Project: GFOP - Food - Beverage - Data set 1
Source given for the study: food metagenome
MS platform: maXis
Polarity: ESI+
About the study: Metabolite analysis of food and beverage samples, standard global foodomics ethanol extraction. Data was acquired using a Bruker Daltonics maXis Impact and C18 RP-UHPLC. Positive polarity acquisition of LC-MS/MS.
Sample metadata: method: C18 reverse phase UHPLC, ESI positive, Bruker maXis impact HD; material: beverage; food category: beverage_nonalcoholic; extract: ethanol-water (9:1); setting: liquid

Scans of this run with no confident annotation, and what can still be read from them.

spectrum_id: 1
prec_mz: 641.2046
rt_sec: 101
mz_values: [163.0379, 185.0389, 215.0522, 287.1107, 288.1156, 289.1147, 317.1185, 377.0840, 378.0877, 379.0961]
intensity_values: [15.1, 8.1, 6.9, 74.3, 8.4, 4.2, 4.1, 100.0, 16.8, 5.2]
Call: Not annotated.

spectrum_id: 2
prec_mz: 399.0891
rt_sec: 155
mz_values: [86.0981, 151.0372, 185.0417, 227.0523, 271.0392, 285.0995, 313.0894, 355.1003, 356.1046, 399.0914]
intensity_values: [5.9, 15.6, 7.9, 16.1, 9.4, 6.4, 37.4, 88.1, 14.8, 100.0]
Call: Unassigned.

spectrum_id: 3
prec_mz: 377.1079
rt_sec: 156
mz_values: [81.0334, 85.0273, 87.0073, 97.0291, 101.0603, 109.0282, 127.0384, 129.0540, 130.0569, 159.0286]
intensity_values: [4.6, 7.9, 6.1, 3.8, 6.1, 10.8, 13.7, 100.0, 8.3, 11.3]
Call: Tentatively Furaneol 4-(6-malonylglucoside), CC1=C(OC2OC(COC(=O)CC(=O)O)C(O)C(O)C2O)C(=O)C(C)O1 or a related isomer (C15H20O11, [M+H]+).
Chance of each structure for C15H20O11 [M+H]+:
Furaneol 4-(6-malonylglucoside), CC1=C(OC2OC(COC(=O)CC(=O)O)C(O)C(O)C2O)C(=O)C(C)O1: 54%
CC1=C(OC2OC(COC(=O)CC(=O)O)C(O)C(O)C2O)OC(C)C1=O: 5%
something else: 41%
